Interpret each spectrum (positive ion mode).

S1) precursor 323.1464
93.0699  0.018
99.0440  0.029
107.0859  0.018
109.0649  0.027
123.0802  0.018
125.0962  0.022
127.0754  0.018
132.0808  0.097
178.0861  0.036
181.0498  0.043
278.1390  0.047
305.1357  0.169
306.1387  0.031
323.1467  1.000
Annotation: Tentative composition C15H24NaO6+. Eluted at 2.1 min.
Peak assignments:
  m/z 323.1467 C15H24NaO6+ (precursor)
  m/z 305.1357 C15H22NaO5+ loss of H2O
  m/z 181.0498 C9H9O4+
  m/z 127.0754 C7H11O2+
  m/z 125.0962 C8H13O+
  m/z 123.0802 C8H11O+
  m/z 109.0649 C7H9O+
  m/z 107.0859 C8H11+
  m/z 99.0440 C5H7O2+
  m/z 93.0699 C7H9+

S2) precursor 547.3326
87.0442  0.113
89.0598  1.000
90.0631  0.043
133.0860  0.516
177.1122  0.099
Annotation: [M+H]+ of C24H50O13, probably dodecaethylene glycol, OCCOCCOCCOCCOCCOCCOCCOCCOCCOCCOCCOCCO. Eluted at 2.1 min.
Peak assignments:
  m/z 177.1122 C8H17O4+ (piece *CCOCCOCCOCCO)
  m/z 133.0860 C6H13O3+ (piece *CCOCCOCCO)
  m/z 89.0598 C4H9O2+ (piece *CCOCCO)
  m/z 87.0442 C4H7O2+
Ranked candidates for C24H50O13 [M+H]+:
  dodecaethylene glycol, OCCOCCOCCOCCOCCOCCOCCOCCOCCOCCOCCOCCO (84%)
  other (16%)

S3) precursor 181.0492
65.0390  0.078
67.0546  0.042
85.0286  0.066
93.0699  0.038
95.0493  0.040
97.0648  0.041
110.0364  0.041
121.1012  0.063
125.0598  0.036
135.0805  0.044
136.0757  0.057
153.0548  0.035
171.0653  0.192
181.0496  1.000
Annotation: [M+H-H2O]+ of C9H10O5; best candidate, uncertain: Syringic acid, COc1cc(C(=O)O)cc(OC)c1O. Eluted at 2.1 min.
Peak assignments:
  m/z 181.0496 C9H9O4+ (precursor)
  m/z 153.0548 C8H9O3+ loss of CO
  m/z 125.0598 C7H9O2+ loss of C2O2
  m/z 110.0364 C6H6O2+•
  m/z 97.0648 C6H9O+ loss of C3O3
  m/z 95.0493 C6H7O+ loss of C3H2O3
  m/z 93.0699 C7H9+ loss of C2O4
  m/z 85.0286 C4H5O2+ loss of C5H4O2
  m/z 67.0546 C5H7+
  m/z 65.0390 C5H5+
Ranked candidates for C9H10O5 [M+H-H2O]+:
  Syringic acid, COc1cc(C(=O)O)cc(OC)c1O (57%)
  3-Hydroxy-4,5-dimethoxybenzoic acid, COc1cc(C(=O)O)cc(O)c1OC (5%)
  other (38%)

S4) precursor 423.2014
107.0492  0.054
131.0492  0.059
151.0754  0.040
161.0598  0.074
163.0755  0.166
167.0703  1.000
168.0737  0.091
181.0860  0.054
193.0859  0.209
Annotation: [M+H]+ of C22H30O8; best candidate, uncertain: 5,5'-Dimethoxysecoisolariciresinol, COc1cc(CC(CO)C(CO)Cc2cc(OC)c(O)c(OC)c2)cc(OC)c1O. Likely class: Dibenzylbutane lignans. Eluted at 2.1 min.
Peak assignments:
  m/z 193.0859 C11H13O3+
  m/z 181.0860 C10H13O3+
  m/z 167.0703 C9H11O3+
  m/z 163.0755 C10H11O2+
  m/z 161.0598 C10H9O2+
  m/z 151.0754 C9H11O2+
  m/z 131.0492 C9H7O+
  m/z 107.0492 C7H7O+
Ranked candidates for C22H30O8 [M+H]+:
  5,5'-Dimethoxysecoisolariciresinol, COc1cc(CC(CO)C(CO)Cc2cc(OC)c(O)c(OC)c2)cc(OC)c1O (56%)
  COc1cc(CC(O)C(O)CC(O)CCc2cc(OC)c(O)c(OC)c2)ccc1O (4%)
  other (40%)

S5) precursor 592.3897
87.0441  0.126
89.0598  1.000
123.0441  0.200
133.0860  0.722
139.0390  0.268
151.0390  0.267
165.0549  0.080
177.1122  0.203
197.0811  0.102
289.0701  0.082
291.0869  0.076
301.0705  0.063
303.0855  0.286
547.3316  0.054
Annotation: Ion C26H58NO13+, likely [M+NH4]+ of C26H54O13; structure open. Likely class: Organooxygen compounds. Eluted at 2.1 min.
Peak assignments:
  m/z 547.3316 C24H51O13+ loss of C2H7N
  m/z 197.0811 C10H13O4+
  m/z 177.1122 C8H17O4+
  m/z 165.0549 C9H9O3+
  m/z 151.0390 C8H7O3+
  m/z 139.0390 C7H7O3+
  m/z 133.0860 C6H13O3+
  m/z 123.0441 C7H7O2+
  m/z 89.0598 C4H9O2+
  m/z 87.0441 C4H7O2+
Ranked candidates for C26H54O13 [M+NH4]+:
  CCOCCOCCOCCOCCOCCOCCOCCOCCOCCOCCOCCOCCO (30%)
  OCCOCCOCCOCCOCCOCCCCOCCOCCOCCOCCOCCOCCO (14%)
  other (56%)

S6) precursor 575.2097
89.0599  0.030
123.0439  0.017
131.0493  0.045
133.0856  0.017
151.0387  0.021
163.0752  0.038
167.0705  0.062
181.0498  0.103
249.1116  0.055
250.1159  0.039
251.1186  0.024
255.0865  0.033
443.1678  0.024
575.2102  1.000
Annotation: Likely Lyoniside, COc1cc(C2c3c(cc(OC)c(O)c3OC)CC(CO)C2COC2OCC(O)C(O)C2O)cc(OC)c1O or a close isomer (C27H36O12, [M+Na]+). Eluted at 2.1 min.
Peak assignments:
  m/z 575.2102 C27H36NaO12+ (precursor)
  m/z 443.1678 C22H28NaO8+
  m/z 255.0865 C12H15O6+
  m/z 181.0498 C9H9O4+
  m/z 167.0705 C9H11O3+
  m/z 163.0752 C10H11O2+
  m/z 151.0387 C8H7O3+
  m/z 133.0856 C6H13O3+
  m/z 131.0493 C9H7O+
  m/z 123.0439 C7H7O2+
  m/z 89.0599 C4H9O2+
Ranked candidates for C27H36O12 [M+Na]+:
  Lyoniside, COc1cc(C2c3c(cc(OC)c(O)c3OC)CC(CO)C2COC2OCC(O)C(O)C2O)cc(OC)c1O (12%)
  other (88%)

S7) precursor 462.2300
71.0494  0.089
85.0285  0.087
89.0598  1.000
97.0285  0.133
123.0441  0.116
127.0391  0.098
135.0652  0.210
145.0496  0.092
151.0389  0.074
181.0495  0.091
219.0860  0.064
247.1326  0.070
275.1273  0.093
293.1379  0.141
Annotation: Low-mass fragments fit 89.0598 C4H9O2+, 85.0285 C4H5O2+. Often a marker: 89.0598 (polyethylene glycol unit); isomers are possible. Formula: undetermined. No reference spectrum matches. Eluted at 2.0 min.

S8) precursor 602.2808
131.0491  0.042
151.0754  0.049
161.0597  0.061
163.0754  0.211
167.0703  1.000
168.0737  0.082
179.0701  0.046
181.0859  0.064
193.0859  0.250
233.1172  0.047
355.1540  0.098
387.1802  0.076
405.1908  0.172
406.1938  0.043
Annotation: [M+NH4]+ of C28H40O13; a weak lead is COc1cc(CC(CO)C(COC2OC(CO)C(O)C(O)C2O)Cc2cc(OC)c(O)c(OC)c2)cc(OC)c1O or something close to it. Likely class: Lignan glycosides. Eluted at 2.1 min.
Peak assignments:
  m/z 405.1908 C22H29O7+
  m/z 233.1172 C14H17O3+
  m/z 193.0859 C11H13O3+
  m/z 181.0859 C10H13O3+
  m/z 179.0701 C10H11O3+
  m/z 167.0703 C9H11O3+
  m/z 163.0754 C10H11O2+
  m/z 161.0597 C10H9O2+
  m/z 151.0754 C9H11O2+
  m/z 131.0491 C9H7O+
Ranked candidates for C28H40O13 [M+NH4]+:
  COc1cc(CC(CO)C(COC2OC(CO)C(O)C(O)C2O)Cc2cc(OC)c(O)c(OC)c2)cc(OC)c1O (23%)
  COCC(Cc1cc(OC)c(O)c(OC)c1)C(COC1OC(CO)C(O)C(O)C1O)Cc1cc(O)c(O)c(OC)c1 (4%)
  COc1cc(CC(CO)C(CO)Cc2cc(OC)c(OC3OC(CO)C(O)C(O)C3O)c(OC)c2)cc(OC)c1O (3%)
  other (70%)

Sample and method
Organism: Homo sapiens
Mass spectrometer: Q Exactive
Method: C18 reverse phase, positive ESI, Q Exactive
Material: arm skin swab
Time: day 4
Extract: ethanol-water (9:1)
Tags: SEED, untargeted metabolomics, fecal
MassIVE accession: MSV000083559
